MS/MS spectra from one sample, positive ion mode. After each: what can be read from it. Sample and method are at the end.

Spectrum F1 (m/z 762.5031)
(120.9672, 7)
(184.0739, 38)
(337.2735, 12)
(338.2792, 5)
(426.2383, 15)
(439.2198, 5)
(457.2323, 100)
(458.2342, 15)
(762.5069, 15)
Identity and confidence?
Ion formula C41H74NNaO8P+; adduct and structure open. Eluted at 538 s.

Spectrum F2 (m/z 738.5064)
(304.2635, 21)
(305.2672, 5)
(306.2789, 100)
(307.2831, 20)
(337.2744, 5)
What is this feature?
C39H74NNaO8P+; most likely C39H74NO8P as [M+Na]+. No structure assigned. Class: Glycerophospholipids. A better scan would help confirm this. Confidence 0.82. Eluted at 561 s.
Peaks:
- 306.2789 C18H37NNaO+

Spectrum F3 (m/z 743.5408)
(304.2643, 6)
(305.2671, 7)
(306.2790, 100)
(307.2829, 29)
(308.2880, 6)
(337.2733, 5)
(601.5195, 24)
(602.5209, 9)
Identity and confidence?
Ion formula C41H77NO8P+; adduct and structure open. What was isolated is the M+1 isotope of that ion. Eluted at 570 s.

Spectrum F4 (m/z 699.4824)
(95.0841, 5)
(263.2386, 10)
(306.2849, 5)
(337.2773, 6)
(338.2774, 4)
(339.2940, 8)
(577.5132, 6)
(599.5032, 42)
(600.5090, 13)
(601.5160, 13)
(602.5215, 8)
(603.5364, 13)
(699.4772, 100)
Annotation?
Tentative composition C39H70O8P+. What was isolated is the M+2 isotope of that ion. Eluted at 571 s.

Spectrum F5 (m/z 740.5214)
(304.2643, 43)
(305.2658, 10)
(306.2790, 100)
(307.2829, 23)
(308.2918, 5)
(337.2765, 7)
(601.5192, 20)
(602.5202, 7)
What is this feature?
Ion formula C41H75NO8P+; adduct and structure open. Eluted at 574 s.

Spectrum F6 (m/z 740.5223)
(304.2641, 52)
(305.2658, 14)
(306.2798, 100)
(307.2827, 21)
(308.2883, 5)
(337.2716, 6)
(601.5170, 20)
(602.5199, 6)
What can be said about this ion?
C41H75NO8P+; most likely C41H74NO8P as [M+H]+. No structure assigned. Confidence 0.94. Eluted at 576 s.
Peaks:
- 306.2798 C20H36NO+
- 304.2641 C20H34NO+

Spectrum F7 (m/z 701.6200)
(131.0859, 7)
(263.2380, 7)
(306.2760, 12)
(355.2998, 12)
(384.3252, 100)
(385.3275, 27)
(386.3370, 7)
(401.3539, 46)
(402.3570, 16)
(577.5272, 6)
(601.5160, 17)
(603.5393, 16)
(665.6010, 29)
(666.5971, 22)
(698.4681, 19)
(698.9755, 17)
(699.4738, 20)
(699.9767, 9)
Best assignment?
C44H81N2O4+; most likely C44H80N2O4 as [M+H]+. No structure assigned. A better scan would help confirm this. Confidence 0.72. Eluted at 578 s.
Peaks:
- 665.6010 C44H77N2O2+ loss of 2 H2O
- 603.5393 C39H71O4+ loss of C5H10N2
- 401.3539 C26H45N2O+
- 355.2998 C25H39O+
- 263.2380 C18H31O+
- 131.0859 C10H11+
Ranked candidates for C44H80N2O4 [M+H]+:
- 0.10 CCCCCCC(O)CCCCCCCCCCC(=O)NCc1cccc(CNC(=O)CCCCCCCCCCC(O)CCCCCC)c1
- 0.05 CCCCCCC(O)CCCCCCCCCCC(=O)NCc1ccc(CNC(=O)CCCCCCCCCCC(O)CCCCCC)cc1
- 0.85 other

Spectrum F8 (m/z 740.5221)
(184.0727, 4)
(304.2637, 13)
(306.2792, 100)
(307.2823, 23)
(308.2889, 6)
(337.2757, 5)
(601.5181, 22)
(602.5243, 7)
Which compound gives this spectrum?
[M+H]+ of C41H74NO8P; probably LNAPE 18:2/N-18:2, CCCCCC=CCC=CCCCCCCCC(=O)NCCOP(=O)(O)OCC(O)COC(=O)CCCCCCCC=CCC=CCCCCC or a near isomer. Confidence 0.76. Eluted at 584 s.
Peaks:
- 337.2757 C21H37O3+
- 306.2792 C20H36NO+
- 304.2637 C20H34NO+
Ranked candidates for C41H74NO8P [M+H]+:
- 0.76 LNAPE 18:2/N-18:2, CCCCCC=CCC=CCCCCCCCC(=O)NCCOP(=O)(O)OCC(O)COC(=O)CCCCCCCC=CCC=CCCCCC
- 0.24 other

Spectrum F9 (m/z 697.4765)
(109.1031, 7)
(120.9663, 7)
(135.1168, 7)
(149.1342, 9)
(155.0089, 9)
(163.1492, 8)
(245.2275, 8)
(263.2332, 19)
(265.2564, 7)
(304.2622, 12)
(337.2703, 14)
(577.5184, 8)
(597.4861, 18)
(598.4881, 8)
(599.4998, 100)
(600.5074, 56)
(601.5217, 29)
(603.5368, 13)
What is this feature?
Tentative composition C39H70O8P+. A better scan would help confirm this. Eluted at 596 s.

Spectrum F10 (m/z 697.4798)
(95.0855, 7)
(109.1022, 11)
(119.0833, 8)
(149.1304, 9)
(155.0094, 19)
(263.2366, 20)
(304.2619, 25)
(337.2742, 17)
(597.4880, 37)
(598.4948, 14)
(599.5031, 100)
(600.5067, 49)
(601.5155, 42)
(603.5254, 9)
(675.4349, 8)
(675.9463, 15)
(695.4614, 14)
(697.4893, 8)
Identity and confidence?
Ion formula C39H70O8P+; adduct and structure open. A better scan would help confirm this. Eluted at 598 s.

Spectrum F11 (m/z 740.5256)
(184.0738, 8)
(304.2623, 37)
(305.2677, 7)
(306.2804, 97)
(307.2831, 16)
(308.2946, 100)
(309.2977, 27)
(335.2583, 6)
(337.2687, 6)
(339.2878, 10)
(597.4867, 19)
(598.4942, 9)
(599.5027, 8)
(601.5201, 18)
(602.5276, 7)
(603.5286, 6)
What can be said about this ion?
Ion formula C41H75NO8P+; adduct and structure open. A better scan would help confirm this. Confidence 0.95. Eluted at 607 s.
Peaks:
- 601.5201 C39H69O4+ loss of C2H6NO4P
- 597.4867 C32H70O7P+ loss of C9H5NO
- 335.2583 C21H35O3+
- 306.2804 C20H36NO+
- 184.0738 C5H15NO4P+

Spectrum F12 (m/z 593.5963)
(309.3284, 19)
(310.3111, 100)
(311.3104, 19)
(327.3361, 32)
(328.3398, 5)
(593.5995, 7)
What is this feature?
[M+H]+ of C38H76N2O2; probably CCCCCCCCCCCCCCCCCC(=O)NCCNC(=O)CCCCCCCCCCCCCCCCC or a near isomer. Confidence 0.75. Eluted at 709 s.
Peaks:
- 593.5995 C38H77N2O2+ precursor
- 310.3111 C20H40NO+
- 309.3284 C20H41N2+
Ranked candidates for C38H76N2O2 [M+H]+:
- 0.75 CCCCCCCCCCCCCCCCCC(=O)NCCNC(=O)CCCCCCCCCCCCCCCCC
- 0.25 other

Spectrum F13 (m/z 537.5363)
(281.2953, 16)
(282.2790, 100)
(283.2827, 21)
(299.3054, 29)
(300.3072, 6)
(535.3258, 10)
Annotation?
Ion formula C34H69N2O2+; adduct and structure open. A better scan would help confirm this. Eluted at 715 s.

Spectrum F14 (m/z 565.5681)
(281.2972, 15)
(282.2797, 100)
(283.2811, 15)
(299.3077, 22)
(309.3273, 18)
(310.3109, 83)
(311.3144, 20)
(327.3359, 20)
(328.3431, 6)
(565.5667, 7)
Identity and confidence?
Tentatively N-[2-(hexadecanoylamino)ethyl]octadecanamide, CCCCCCCCCCCCCCCCCC(=O)NCCNC(=O)CCCCCCCCCCCCCCC or a related isomer (C36H72N2O2, [M+H]+). Class: Fatty Acyls. Confidence 0.64. Eluted at 784 s.
Peaks:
- 565.5667 C36H73N2O2+ precursor
- 310.3109 C20H40NO+
- 309.3273 C20H41N2+
- 299.3077 C18H39N2O+
- 282.2797 C18H36NO+
- 281.2972 C18H37N2+
Ranked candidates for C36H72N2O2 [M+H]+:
- 0.64 N-[2-(hexadecanoylamino)ethyl]octadecanamide, CCCCCCCCCCCCCCCCCC(=O)NCCNC(=O)CCCCCCCCCCCCCCC
- 0.36 other

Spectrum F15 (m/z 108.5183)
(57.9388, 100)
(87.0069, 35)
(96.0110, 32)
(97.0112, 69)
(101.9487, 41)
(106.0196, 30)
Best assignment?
Likely inorganic or metal-containing ion. A better scan would help confirm this. Confidence 0.77. Eluted at 793 s.

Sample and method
Source given for the study: food metagenome
Acquired on: maXis
Study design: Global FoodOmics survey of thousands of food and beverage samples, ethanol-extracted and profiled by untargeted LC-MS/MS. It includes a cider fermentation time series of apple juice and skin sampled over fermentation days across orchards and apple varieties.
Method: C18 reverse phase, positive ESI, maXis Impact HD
Extract: ethanol-water
Material: food
Project: GFOP - Food - Plate1-26;28
Accession: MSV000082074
